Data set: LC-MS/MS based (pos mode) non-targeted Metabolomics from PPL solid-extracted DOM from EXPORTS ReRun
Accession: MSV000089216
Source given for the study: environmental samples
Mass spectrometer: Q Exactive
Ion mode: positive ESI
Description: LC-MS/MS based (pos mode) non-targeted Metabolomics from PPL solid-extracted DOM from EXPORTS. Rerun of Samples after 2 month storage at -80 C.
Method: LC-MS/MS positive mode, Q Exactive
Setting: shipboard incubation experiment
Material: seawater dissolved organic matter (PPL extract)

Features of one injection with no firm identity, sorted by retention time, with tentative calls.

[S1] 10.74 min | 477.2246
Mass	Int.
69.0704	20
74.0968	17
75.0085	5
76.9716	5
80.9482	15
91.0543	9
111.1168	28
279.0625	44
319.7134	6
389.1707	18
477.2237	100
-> [M+Na]+ of C27H34O6; a weak lead is CC(C)C(=O)OCC(C)(C)C(OC(=O)c1ccccc1C(=O)OCc1ccccc1)C(C)C or something close to it. Class: Benzene and substituted derivatives. Confidence 0.51.
Peaks:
69.0704: C5H9+
75.0085: C2H3O3+
91.0543: C7H7+
111.1168: C8H15+
279.0625: C15H12NaO4+
477.2237: precursor
Candidates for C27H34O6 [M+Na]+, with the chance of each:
CC(C)C(=O)OCC(C)(C)C(OC(=O)c1ccccc1C(=O)OCc1ccccc1)C(C)C (51%)
CCCC(=O)OCC(C)(C)C(OC(=O)c1ccccc1C(=O)OCc1ccccc1)C(C)C (6%)
not listed (43%)

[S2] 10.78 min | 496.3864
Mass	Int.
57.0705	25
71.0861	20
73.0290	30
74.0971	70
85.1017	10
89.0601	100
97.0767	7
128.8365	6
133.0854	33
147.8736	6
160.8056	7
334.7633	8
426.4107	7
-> Low-mass fragments fit 97.0767 C5H9N2+, 89.0601 C4H9O2+, 85.1017 C6H13+, 73.0290 C3H5O2+. Commonly read as 89.0601 (polyethylene glycol unit), though other structures fit.

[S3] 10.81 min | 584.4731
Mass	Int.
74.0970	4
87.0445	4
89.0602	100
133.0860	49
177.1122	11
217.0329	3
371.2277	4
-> [M+NH4]+ of C30H62O9; a weak lead is CCCCCCCCCCCCCCOCCOCCOCCOCCOCCOCCOCCOCCO or something close to it. Class: Organooxygen compounds. Confidence 0.60.
Peaks:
87.0445: C4H7O2+
89.0602: C4H9O2+
133.0860: C6H13O3+
177.1122: C8H17O4+
Candidates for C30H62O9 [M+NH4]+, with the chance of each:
CCCCCCCCCCCCCCOCCOCCOCCOCCOCCOCCOCCOCCO (60%)
not listed (40%)

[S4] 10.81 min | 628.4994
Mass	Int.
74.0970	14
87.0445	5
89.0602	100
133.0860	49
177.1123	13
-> [M+NH4]+ of C32H66O10; a weak lead is CCCCCCCCCCCCCCOCCOCCOCCOCCOCCOCCOCCOCCOCCO or something close to it. Class: Organooxygen compounds. Confidence 0.65.
Peaks:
87.0445: C4H7O2+
89.0602: C4H9O2+
133.0860: C6H13O3+
177.1123: C8H17O4+
Candidates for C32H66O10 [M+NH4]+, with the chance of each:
CCCCCCCCCCCCCCOCCOCCOCCOCCOCCOCCOCCOCCOCCO (65%)
not listed (35%)

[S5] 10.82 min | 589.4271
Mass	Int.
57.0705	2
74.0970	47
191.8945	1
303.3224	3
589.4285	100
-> Best ion formula, uncertain: C30H62NaO9+. Another ion of the same compound would help confirm this.

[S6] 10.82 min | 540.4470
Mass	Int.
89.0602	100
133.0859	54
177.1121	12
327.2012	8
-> [M+NH4]+ of C28H58O8; a weak lead is CCCCCCCCCCCCCCOCCOCCOCCOCCOCCOCCOCCO or something close to it. Class: Organooxygen compounds. Confidence 0.60.
Peaks:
327.2012: C14H31O8+
Candidates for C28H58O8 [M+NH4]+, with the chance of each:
CCCCCCCCCCCCCCOCCOCCOCCOCCOCCOCCOCCO (60%)
not listed (40%)

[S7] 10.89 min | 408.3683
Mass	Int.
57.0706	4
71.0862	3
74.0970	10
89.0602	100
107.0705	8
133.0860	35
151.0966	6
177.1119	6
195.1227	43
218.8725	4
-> [M+NH4]+ of C22H46O5; a weak lead is 2-[2-[2-(2-tetradecoxyethoxy)ethoxy]ethoxy]ethanol, CCCCCCCCCCCCCCOCCOCCOCCOCCO or something close to it. Class: Organooxygen compounds. Confidence 0.65.
Peaks:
107.0705: C4H11O3+
151.0966: C6H15O4+
195.1227: C8H19O5+
Candidates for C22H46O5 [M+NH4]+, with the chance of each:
2-[2-[2-(2-tetradecoxyethoxy)ethoxy]ethoxy]ethanol, CCCCCCCCCCCCCCOCCOCCOCCOCCO (65%)
not listed (35%)

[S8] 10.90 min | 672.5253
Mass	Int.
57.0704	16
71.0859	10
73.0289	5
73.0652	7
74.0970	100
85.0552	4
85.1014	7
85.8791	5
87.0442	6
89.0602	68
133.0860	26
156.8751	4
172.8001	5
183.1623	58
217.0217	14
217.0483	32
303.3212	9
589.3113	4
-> Best ion formula, uncertain: C34H74NO11+. Confidence 0.76.
Peaks:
57.0704: C4H9+
71.0859: C5H11+
73.0289: C3H5O2+
73.0652: C4H9O+
85.1014: C6H13+
87.0442: C4H7O2+
89.0602: C4H9O2+
133.0860: C6H13O3+

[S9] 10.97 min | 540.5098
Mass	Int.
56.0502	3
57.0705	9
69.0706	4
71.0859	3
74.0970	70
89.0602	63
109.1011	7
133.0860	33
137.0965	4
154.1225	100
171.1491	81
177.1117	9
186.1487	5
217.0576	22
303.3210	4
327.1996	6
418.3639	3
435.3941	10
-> Low-mass fragments fit 171.1491 C9H19N2O+, 154.1225 C9H16NO+, 133.0860 C6H13O3+, 109.1011 C8H13+, 89.0602 C4H9O2+, 74.0970 C4H12N+. Commonly read as 133.0860 (polyethylene glycol unit), 89.0602 (polyethylene glycol unit), though other structures fit.

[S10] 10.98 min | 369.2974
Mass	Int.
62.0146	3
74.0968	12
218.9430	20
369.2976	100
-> Ion formula C20H42NaO4+; adduct and structure open. Another ion of the same compound would help confirm this.

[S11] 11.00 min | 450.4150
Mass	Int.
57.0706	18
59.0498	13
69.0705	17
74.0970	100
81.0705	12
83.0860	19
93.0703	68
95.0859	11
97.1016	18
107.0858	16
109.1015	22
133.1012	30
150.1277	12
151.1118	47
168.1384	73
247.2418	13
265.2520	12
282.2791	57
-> Low-mass fragments fit 168.1384 C10H18NO+, 151.1118 C10H15O+, 150.1277 C10H16N+, 133.1012 C10H13+, 109.1015 C8H13+, 107.0858 C8H11+, 97.1016 C7H13+, 95.0859 C7H11+, 93.0703 C7H9+, 83.0860 C6H11+, 81.0705 C6H9+, 74.0970 C4H12N+.

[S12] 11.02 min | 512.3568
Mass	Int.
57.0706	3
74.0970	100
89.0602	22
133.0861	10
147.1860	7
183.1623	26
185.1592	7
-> Candidate ion formulas, none certain: C28H50NO7+ (score 0.22, explains 60%). Low-mass fragments fit 133.0861 C6H13O3+, 89.0602 C4H9O2+, 74.0970 C4H12N+. Commonly read as 89.0602 (polyethylene glycol unit), though other structures fit.

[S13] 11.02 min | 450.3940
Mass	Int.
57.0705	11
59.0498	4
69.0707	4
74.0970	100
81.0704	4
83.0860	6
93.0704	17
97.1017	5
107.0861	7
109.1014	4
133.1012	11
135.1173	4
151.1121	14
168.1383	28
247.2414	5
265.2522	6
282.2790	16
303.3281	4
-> Best ion formula, uncertain: C28H52NO3+. Confidence 0.84.
Peaks:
57.0705: C4H9+
74.0970: C4H12N+
83.0860: C6H11+
93.0704: C7H9+
97.1017: C7H13+
107.0861: C8H11+
109.1014: C8H13+
133.1012: C10H13+
151.1121: C10H15O+
168.1383: C10H18NO+
265.2522: C18H33O+
282.2790: C18H36NO+

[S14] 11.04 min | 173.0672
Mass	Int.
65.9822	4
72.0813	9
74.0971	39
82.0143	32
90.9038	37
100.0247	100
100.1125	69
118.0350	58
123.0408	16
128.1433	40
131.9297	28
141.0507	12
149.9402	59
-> No confident match or formula.

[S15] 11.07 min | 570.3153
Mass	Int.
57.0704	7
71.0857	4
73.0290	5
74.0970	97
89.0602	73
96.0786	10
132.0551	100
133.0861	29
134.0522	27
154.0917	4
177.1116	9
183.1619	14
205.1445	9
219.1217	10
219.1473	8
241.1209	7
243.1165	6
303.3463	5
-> Low-mass fragments fit 133.0861 C6H13O3+, 89.0602 C4H9O2+, 74.0970 C4H12N+, 57.0704 C4H9+. Commonly read as 133.0861 (polyethylene glycol unit), 89.0602 (polyethylene glycol unit), though other structures fit.

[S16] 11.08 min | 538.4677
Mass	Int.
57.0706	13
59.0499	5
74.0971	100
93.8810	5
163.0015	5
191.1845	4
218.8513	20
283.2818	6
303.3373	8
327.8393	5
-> Best ion formula, uncertain: C29H64NO7+. A better scan would help confirm this. Confidence 0.79.
Peaks:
57.0706: C4H9+
59.0499: C3H7O+

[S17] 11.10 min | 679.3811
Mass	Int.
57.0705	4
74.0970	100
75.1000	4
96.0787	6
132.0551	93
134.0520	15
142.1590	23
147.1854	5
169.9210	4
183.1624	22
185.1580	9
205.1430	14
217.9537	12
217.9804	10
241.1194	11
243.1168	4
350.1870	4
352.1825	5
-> Low-mass fragments fit 142.1590 C9H20N+, 74.0970 C4H12N+.

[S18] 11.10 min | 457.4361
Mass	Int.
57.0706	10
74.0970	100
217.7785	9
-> Candidate ion formulas, none certain: C27H57N2O3+ (score 0.33, explains 50%). Low-mass fragments fit 74.0970 C4H12N+.

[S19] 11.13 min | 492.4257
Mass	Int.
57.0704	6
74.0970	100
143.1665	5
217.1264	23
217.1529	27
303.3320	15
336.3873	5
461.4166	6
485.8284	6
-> Best ion formula, uncertain: C27H58NO6+. Another ion of the same compound would help confirm this. Confidence 0.72.
Peaks:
57.0704: C4H9+
74.0970: C4H12N+

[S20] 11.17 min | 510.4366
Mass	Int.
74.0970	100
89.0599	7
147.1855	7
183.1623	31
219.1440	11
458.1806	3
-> Best ion formula, uncertain: C27H60NO7+. Confidence 0.76.

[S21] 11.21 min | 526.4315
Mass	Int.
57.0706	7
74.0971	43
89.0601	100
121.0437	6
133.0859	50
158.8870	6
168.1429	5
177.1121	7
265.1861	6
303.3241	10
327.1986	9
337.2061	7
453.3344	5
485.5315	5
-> Best ion formula, uncertain: C27H60NO8+. Class: Organooxygen compounds. Confidence 0.62.
Peaks:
57.0706: C4H9+

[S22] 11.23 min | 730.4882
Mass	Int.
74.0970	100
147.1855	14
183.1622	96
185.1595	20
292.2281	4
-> Candidate ion formulas, none certain: C42H68NO9+ (score 0.42, explains 59%). Low-mass fragments fit 74.0970 C4H12N+.

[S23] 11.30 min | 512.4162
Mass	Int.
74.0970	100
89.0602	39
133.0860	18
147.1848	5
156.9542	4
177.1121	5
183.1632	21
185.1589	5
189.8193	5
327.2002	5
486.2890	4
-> Best ion formula, uncertain: C26H58NO8+. Class: Organooxygen compounds. Confidence 0.89.
Peaks:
89.0602: C4H9O2+
133.0860: C6H13O3+
177.1121: C8H17O4+

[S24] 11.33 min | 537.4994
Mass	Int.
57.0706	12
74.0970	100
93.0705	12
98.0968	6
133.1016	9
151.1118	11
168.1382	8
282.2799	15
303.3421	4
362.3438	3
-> Candidate ion formulas, none certain: C33H65N2O3+ (score 0.74, explains 70%). Top candidate: [M+H]+ of C33H64N2O3. Assuming C33H65N2O3+: fragment formulas: 282.2799 C18H36NO+, 168.1382 C10H18NO+, 151.1118 C10H15O+, 133.1016 C10H13+, 98.0968 C6H12N+, 93.0705 C7H9+, 74.0970 C4H12N+, 57.0706 C4H9+.

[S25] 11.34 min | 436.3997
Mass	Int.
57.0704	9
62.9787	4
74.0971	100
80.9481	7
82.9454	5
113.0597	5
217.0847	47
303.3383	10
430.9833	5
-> Ion formula C24H54NO5+; adduct and structure open. Class: Organooxygen compounds. A better scan would help confirm this. Confidence 0.97.
Peaks:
57.0704: C4H9+
113.0597: C6H9O2+
